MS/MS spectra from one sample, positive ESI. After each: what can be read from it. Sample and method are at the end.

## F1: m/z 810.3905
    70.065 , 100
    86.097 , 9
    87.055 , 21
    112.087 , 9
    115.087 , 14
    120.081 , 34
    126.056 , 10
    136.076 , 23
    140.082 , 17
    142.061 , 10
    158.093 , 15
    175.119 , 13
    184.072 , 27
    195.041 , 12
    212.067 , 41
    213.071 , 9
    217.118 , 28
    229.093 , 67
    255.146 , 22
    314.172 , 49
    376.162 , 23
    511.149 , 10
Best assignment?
By mass alone: 158.093 C6H12N3O2+, 142.061 C5H8N3O2+, 140.082 C6H10N3O+, 136.076 C8H10NO+, 126.056 C6H8NO2+, 120.081 C8H10N+, 115.087 C5H11N2O+, 112.087 C5H10N3+, 87.055 C3H7N2O+, 86.097 C5H12N+, 70.065 C4H8N+. RT 2.3 min.

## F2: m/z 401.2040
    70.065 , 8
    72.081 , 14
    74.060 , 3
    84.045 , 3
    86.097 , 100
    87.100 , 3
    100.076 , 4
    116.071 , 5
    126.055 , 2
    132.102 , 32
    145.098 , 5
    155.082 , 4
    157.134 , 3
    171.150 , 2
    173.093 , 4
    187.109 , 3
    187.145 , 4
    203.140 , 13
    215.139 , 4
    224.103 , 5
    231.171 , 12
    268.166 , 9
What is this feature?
Best ion formula, uncertain: C17H29N4O7+. Estimated probability 0.67. RT 2.3 min.
Peak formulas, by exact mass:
  70.065: C4H8N+
  72.081: C4H10N+
  86.097: C5H12N+
  116.071: C5H10NO2+
  132.102: C6H14NO2+
  145.098: C6H13N2O2+
  155.082: C7H11N2O2+
  203.140: C9H19N2O3+
  215.139: C10H19N2O3+
  224.103: C10H14N3O3+
  231.171: C11H23N2O3+
  268.166: C13H22N3O3+

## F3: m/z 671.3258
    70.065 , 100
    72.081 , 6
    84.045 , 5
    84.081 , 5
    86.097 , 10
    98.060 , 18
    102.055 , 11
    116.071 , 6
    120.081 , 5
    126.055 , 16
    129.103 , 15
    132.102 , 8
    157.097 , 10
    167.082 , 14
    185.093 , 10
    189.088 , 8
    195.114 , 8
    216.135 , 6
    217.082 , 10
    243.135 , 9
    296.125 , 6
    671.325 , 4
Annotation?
By mass alone: 167.082 C8H11N2O2+, 157.097 C7H13N2O2+, 132.102 C6H14NO2+, 129.103 C6H13N2O+, 126.055 C6H8NO2+, 120.081 C8H10N+, 116.071 C5H10NO2+, 102.055 C4H8NO2+, 98.060 C5H8NO+, 86.097 C5H12N+, 72.081 C4H10N+, 70.065 C4H8N+. RT 2.3 min.

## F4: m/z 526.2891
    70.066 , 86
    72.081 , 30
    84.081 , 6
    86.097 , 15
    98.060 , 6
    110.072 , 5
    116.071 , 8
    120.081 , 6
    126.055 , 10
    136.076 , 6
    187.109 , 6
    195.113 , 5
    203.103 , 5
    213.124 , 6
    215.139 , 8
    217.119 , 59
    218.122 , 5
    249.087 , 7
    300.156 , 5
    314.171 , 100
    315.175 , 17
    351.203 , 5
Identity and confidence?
Best ion formula, uncertain: C24H40N5O8+. Estimated probability 0.66. RT 2.3 min.
Peak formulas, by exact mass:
  70.066: C4H8N+
  72.081: C4H10N+
  84.081: C5H10N+
  86.097: C5H12N+
  98.060: C5H8NO+
  110.072: C5H8N3+
  116.071: C5H10NO2+
  120.081: C8H10N+
  126.055: C6H8NO2+
  136.076: C8H10NO+
  187.109: C8H15N2O3+
  195.113: C10H15N2O2+
  203.103: C8H15N2O4+
  213.124: C10H17N2O3+
  215.139: C10H19N2O3+
  217.119: C9H17N2O4+
  249.087: C12H13N2O4+
  300.156: C13H22N3O5+
  314.171: C14H24N3O5+

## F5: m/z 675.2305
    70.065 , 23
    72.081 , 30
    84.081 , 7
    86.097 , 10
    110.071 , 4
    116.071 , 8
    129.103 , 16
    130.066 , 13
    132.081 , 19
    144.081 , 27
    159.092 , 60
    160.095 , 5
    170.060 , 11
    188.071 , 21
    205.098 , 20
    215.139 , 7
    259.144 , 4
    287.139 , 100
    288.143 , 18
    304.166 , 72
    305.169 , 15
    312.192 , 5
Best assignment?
By mass alone: 159.092 C10H11N2+, 144.081 C10H10N+, 132.081 C9H10N+, 130.066 C9H8N+, 129.103 C6H13N2O+, 116.071 C5H10NO2+, 86.097 C5H12N+, 84.081 C5H10N+, 72.081 C4H10N+, 70.065 C4H8N+. Tentative formulas, best first: C34H35N4O11+, score 0.18. RT 2.3 min.

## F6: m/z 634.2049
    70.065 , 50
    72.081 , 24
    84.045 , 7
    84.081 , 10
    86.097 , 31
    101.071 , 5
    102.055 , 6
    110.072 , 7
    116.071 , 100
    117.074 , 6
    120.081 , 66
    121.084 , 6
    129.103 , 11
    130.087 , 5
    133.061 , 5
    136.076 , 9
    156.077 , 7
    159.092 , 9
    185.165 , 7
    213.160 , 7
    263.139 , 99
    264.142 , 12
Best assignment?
By mass alone: 159.092 C10H11N2+, 156.077 C6H10N3O2+, 136.076 C8H10NO+, 130.087 C6H12NO2+, 129.103 C6H13N2O+, 120.081 C8H10N+, 116.071 C5H10NO2+, 110.072 C5H8N3+, 102.055 C4H8NO2+, 86.097 C5H12N+, 84.081 C5H10N+, 84.045 C4H6NO+, 72.081 C4H10N+, 70.065 C4H8N+. RT 2.3 min.

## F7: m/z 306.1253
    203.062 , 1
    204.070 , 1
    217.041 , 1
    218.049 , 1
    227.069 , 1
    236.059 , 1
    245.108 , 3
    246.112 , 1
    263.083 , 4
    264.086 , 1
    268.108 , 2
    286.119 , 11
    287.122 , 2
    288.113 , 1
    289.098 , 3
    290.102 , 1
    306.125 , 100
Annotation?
[M+H]+ of C15H16FN3O3; best candidate, uncertain: NCCNc1cc2c(cc1F)c(=O)c(C(=O)O)cn2C1CC1. Class: Quinolines and derivatives. Estimated probability 0.69. RT 2.3 min.
Candidates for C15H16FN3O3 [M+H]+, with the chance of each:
  NCCNc1cc2c(cc1F)c(=O)c(C(=O)O)cn2C1CC1 0.69
  other 0.31
Peak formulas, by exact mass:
  203.062: C11H8FN2O+
  217.041: C11H6FN2O2+ loss of C4H11NO
  245.108: C14H14FN2O+ loss of CH3NO2
  263.083: C13H12FN2O3+ loss of C2H5N
  268.108: C15H14N3O2+ loss of H3FO
  286.119: C15H16N3O3+ loss of HF
  289.098: C15H14FN2O3+ loss of NH3
  306.125: C15H17FN3O3+ precursor

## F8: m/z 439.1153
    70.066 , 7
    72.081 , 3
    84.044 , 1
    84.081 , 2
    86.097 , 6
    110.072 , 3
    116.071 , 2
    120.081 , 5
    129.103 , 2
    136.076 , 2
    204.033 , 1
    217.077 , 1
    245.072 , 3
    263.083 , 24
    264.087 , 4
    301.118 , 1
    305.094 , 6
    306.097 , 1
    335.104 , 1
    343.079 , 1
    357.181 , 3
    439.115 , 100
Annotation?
Neutral losses: C6H8O6 to 263.083. By mass alone: 136.076 C8H10NO+, 129.103 C6H13N2O+, 120.081 C8H10N+, 116.071 C5H10NO2+, 110.072 C5H8N3+, 86.097 C5H12N+, 84.081 C5H10N+, 84.044 C4H6NO+, 72.081 C4H10N+, 70.066 C4H8N+. Tentative formulas, best first: C17H24N2NaO8S+, score 0.23. RT 2.4 min.

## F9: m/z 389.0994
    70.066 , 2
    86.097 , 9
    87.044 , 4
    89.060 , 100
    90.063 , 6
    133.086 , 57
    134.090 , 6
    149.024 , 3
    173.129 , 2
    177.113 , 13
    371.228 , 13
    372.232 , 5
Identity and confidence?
By mass alone: 133.086 C6H13O3+, 89.060 C4H9O2+, 86.097 C5H12N+. Tentative formulas, best first: C18H17N2O8+, score 0.14. RT 2.4 min.

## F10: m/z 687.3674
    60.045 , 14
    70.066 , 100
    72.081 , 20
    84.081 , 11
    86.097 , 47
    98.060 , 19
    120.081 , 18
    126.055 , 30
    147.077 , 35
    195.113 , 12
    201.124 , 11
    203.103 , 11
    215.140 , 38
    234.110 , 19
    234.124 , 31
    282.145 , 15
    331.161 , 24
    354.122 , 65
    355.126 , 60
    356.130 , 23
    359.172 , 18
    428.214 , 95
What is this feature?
By mass alone: 147.077 C5H11N2O3+, 126.055 C6H8NO2+, 120.081 C8H10N+, 98.060 C5H8NO+, 86.097 C5H12N+, 84.081 C5H10N+, 72.081 C4H10N+, 70.066 C4H8N+, 60.045 C2H6NO+. RT 2.5 min.

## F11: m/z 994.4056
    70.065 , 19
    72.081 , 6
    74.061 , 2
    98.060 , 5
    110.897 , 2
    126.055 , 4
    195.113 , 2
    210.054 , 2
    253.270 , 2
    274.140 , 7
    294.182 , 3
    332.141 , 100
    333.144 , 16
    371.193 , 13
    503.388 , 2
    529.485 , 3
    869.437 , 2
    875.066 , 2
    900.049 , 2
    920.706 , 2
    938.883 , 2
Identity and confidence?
By mass alone: 72.081 C4H10N+, 70.065 C4H8N+. RT 2.5 min.

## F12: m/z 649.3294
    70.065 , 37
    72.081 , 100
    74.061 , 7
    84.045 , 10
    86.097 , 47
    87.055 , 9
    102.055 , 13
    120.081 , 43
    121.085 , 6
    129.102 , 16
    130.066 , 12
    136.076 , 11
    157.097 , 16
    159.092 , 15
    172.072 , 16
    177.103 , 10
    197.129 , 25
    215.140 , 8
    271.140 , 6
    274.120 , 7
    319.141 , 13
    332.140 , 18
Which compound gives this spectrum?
Ion C29H45N8O9+, likely [M+H]+ of C29H44N8O9; structure open. Estimated probability 0.80. RT 2.6 min.
Peak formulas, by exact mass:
  70.065: C4H8N+
  72.081: C4H10N+
  74.061: C3H8NO+
  84.045: C4H6NO+
  86.097: C5H12N+
  87.055: C3H7N2O+
  102.055: C4H8NO2+
  120.081: C8H10N+
  129.102: C6H13N2O+
  130.066: C9H8N+
  136.076: C8H10NO+
  157.097: C7H13N2O2+
  159.092: C10H11N2+
  172.072: C6H10N3O3+
  177.103: C10H13N2O+
  197.129: C10H17N2O2+
  215.140: C10H19N2O3+
  271.140: C11H19N4O4+
  274.120: C14H16N3O3+
  319.141: C15H19N4O4+
  332.140: C20H18N3O2+

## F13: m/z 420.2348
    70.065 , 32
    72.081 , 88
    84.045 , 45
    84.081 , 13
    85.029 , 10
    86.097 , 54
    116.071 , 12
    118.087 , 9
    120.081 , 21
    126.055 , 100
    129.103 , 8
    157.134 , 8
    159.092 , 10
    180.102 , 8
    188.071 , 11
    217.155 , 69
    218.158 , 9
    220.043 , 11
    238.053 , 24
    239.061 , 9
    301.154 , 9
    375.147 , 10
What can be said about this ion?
Best ion formula, uncertain: C18H34N3O8+. Estimated probability 0.52. RT 2.6 min.
Peak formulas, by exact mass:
  70.065: C4H8N+
  72.081: C4H10N+
  84.045: C4H6NO+
  84.081: C5H10N+
  85.029: C4H5O2+
  86.097: C5H12N+
  116.071: C5H10NO2+
  118.087: C5H12NO2+
  120.081: C8H10N+
  126.055: C6H8NO2+
  129.103: C6H13N2O+
  157.134: C8H17N2O+
  159.092: C10H11N2+
  180.102: C10H14NO2+
  188.071: C11H10NO2+
  217.155: C10H21N2O3+
  301.154: C17H21N2O3+

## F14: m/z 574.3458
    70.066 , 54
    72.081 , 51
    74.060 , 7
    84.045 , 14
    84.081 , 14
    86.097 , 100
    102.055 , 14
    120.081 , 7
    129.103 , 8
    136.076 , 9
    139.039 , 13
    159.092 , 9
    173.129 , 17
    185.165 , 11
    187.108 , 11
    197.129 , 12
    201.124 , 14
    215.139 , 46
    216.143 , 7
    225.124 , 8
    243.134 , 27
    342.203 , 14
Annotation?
Ion C26H48N5O9+, likely [M+H]+ of C26H47N5O9; structure open. Estimated probability 0.88. RT 2.6 min.
Peak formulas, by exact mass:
  70.066: C4H8N+
  72.081: C4H10N+
  74.060: C3H8NO+
  84.045: C4H6NO+
  84.081: C5H10N+
  86.097: C5H12N+
  102.055: C4H8NO2+
  120.081: C8H10N+
  129.103: C6H13N2O+
  136.076: C8H10NO+
  139.039: C7H7O3+
  159.092: C10H11N2+
  173.129: C8H17N2O2+
  185.165: C10H21N2O+
  187.108: C8H15N2O3+
  197.129: C10H17N2O2+
  201.124: C9H17N2O3+
  215.139: C10H19N2O3+
  225.124: C11H17N2O3+
  243.134: C11H19N2O4+
  342.203: C16H28N3O5+

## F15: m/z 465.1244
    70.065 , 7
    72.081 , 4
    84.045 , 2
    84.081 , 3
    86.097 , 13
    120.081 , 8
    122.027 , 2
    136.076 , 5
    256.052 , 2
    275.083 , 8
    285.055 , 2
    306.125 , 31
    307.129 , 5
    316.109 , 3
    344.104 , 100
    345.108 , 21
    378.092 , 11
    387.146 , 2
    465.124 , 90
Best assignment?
By mass alone: 120.081 C8H10N+, 86.097 C5H12N+, 70.065 C4H8N+. Tentative formulas, best first: C18H26N4NaO5S2+, score 0.08. RT 2.6 min.

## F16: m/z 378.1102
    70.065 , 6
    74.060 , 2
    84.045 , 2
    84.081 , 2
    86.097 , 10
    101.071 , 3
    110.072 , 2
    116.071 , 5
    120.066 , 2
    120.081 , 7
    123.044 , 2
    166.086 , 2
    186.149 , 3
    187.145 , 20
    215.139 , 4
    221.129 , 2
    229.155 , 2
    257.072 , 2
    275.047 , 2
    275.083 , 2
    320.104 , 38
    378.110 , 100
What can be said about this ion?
By mass alone: 120.081 C8H10N+, 120.066 C4H10NO3+, 116.071 C5H10NO2+, 101.071 C4H9N2O+, 86.097 C5H12N+, 84.045 C4H6NO+, 74.060 C3H8NO+, 70.065 C4H8N+. Tentative formulas, best first: C15H21N3NaO5S+, score 0.22. RT 2.7 min.

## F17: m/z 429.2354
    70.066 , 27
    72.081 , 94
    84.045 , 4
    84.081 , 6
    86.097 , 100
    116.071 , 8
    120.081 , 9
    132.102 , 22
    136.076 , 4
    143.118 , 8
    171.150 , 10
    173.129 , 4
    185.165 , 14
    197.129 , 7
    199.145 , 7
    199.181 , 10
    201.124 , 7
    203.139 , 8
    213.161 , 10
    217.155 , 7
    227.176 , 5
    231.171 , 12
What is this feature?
Best ion formula, uncertain: C19H33N4O7+. Estimated probability 0.59. RT 2.7 min.
Peak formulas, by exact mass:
  70.066: C4H8N+
  72.081: C4H10N+
  84.081: C5H10N+
  86.097: C5H12N+
  116.071: C5H10NO2+
  120.081: C8H10N+
  132.102: C6H14NO2+
  136.076: C8H10NO+
  143.118: C7H15N2O+
  171.150: C9H19N2O+
  185.165: C10H21N2O+
  197.129: C10H17N2O2+
  199.145: C10H19N2O2+
  199.181: C11H23N2O+
  201.124: C9H17N2O3+
  203.139: C9H19N2O3+
  213.161: C11H21N2O2+
  217.155: C10H21N2O3+
  227.176: C12H23N2O2+
  231.171: C11H23N2O3+

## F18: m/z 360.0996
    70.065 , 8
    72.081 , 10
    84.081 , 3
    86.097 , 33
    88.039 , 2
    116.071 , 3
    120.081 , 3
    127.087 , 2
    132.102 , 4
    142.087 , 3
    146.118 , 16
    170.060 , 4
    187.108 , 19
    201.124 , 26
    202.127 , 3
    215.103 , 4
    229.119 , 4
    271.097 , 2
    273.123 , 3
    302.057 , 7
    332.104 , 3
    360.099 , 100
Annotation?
By mass alone: 146.118 C7H16NO2+, 142.087 C7H12NO2+, 132.102 C6H14NO2+, 127.087 C6H11N2O+, 120.081 C8H10N+, 116.071 C5H10NO2+, 88.039 C3H6NO2+, 86.097 C5H12N+, 84.081 C5H10N+, 72.081 C4H10N+, 70.065 C4H8N+. RT 2.7 min.

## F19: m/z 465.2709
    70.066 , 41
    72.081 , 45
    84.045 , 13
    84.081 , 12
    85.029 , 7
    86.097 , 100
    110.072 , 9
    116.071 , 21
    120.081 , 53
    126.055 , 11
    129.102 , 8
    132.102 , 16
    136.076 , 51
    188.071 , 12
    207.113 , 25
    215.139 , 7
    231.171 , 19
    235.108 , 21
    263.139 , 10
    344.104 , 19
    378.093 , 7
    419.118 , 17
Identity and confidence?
Best ion formula, uncertain: C23H37N4O6+. Estimated probability 0.71. RT 2.7 min.
Peak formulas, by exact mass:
  70.066: C4H8N+
  72.081: C4H10N+
  84.045: C4H6NO+
  84.081: C5H10N+
  85.029: C4H5O2+
  86.097: C5H12N+
  110.072: C5H8N3+
  116.071: C5H10NO2+
  120.081: C8H10N+
  126.055: C6H8NO2+
  129.102: C6H13N2O+
  132.102: C6H14NO2+
  136.076: C8H10NO+
  188.071: C11H10NO2+
  207.113: C11H15N2O2+
  215.139: C10H19N2O3+
  231.171: C11H23N2O3+
  235.108: C12H15N2O3+
  263.139: C14H19N2O3+

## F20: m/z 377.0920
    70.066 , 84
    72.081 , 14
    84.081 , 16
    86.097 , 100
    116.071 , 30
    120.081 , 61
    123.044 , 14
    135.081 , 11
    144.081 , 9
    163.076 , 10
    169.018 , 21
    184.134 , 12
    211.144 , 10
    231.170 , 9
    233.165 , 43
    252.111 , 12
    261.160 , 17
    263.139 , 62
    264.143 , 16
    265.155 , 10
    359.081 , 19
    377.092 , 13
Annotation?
Neutral losses: H2O to 359.081. By mass alone: 144.081 C10H10N+, 135.081 C9H11O+, 123.044 C7H7O2+, 120.081 C8H10N+, 116.071 C5H10NO2+, 86.097 C5H12N+, 84.081 C5H10N+, 72.081 C4H10N+, 70.066 C4H8N+. RT 2.7 min.

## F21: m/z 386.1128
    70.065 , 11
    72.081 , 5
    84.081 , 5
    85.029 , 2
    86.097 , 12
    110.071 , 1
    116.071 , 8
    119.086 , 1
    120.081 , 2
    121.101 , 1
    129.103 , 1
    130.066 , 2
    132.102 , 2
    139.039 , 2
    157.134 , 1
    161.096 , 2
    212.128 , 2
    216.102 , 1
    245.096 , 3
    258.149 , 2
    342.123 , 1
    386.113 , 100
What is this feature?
Neutral losses: CO2 to 342.123. By mass alone: 157.134 C8H17N2O+, 139.039 C7H7O3+, 132.102 C6H14NO2+, 130.066 C9H8N+, 129.103 C6H13N2O+, 121.101 C9H13+, 120.081 C8H10N+, 119.086 C9H11+, 116.071 C5H10NO2+, 110.071 C5H8N3+, 86.097 C5H12N+, 85.029 C4H5O2+, 84.081 C5H10N+, 72.081 C4H10N+, 70.065 C4H8N+. RT 2.7 min.

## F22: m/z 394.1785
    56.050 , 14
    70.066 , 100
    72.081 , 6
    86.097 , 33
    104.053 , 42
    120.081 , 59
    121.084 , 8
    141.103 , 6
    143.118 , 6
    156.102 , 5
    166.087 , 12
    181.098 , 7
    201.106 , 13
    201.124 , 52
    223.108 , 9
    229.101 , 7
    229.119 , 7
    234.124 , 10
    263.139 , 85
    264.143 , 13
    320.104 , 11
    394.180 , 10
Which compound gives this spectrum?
Ion C19H28N3O4S+, likely [M+H]+ of C19H27N3O4S; structure open. Estimated probability 0.77. RT 2.8 min.
Candidates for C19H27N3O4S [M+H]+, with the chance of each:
  Met-Pro-Phe, CSCCC(N)C(=O)N1CCCC1C(=O)NC(Cc1ccccc1)C(=O)O 0.47
  Met-Phe-Pro, CSCCC(N)C(=O)NC(Cc1ccccc1)C(=O)N1CCCC1C(=O)O 0.04
  other 0.49
Peak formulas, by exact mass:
  56.050: C3H6N+
  70.066: C4H8N+
  72.081: C4H10N+
  86.097: C5H12N+
  104.053: C4H10NS+
  120.081: C8H10N+
  141.103: C7H13N2O+
  143.118: C7H15N2O+
  156.102: C8H14NO2+
  166.087: C9H12NO2+
  181.098: C9H13N2O2+
  201.106: C9H17N2OS+
  201.124: C9H17N2O3+
  223.108: C11H15N2O3+
  229.119: C10H17N2O4+
  234.124: C12H16N3O2+
  263.139: C14H19N2O3+
  394.180: C19H28N3O4S+ precursor

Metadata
Species: Homo sapiens
Acquired on: Q Exactive
Preparation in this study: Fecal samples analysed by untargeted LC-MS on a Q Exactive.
Material: feces
Clinical group: inflammatory bowel disease
Dataset: IBD Stool Samples Metabolomics
